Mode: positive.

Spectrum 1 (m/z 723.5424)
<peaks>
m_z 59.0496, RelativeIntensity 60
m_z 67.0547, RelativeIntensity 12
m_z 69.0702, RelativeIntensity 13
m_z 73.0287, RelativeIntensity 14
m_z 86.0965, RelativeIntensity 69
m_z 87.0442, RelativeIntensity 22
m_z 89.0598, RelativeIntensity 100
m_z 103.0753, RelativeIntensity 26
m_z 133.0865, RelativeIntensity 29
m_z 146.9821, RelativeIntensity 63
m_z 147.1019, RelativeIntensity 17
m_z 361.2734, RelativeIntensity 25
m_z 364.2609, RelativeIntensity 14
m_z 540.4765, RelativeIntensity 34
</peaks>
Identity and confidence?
Likely formula C39H77N2O6P ([M+Na]+, ion C39H77N2NaO6P+). This scan alone may not settle the call. (p = 0.90). RT 6.8 min.
Peak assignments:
540.4765 = C34H63NNaO2+
361.2734 = C23H37O3+
147.1019 = C7H15O3+
146.9821 = C2H5NaO4P+
103.0753 = C5H11O2+
87.0442 = C4H7O2+
86.0965 = C5H12N+
73.0287 = C3H5O2+
69.0702 = C5H9+
67.0547 = C5H7+
59.0496 = C3H7O+

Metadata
Organism or sample type: Homo sapiens
Acquired on: Q Exactive
Study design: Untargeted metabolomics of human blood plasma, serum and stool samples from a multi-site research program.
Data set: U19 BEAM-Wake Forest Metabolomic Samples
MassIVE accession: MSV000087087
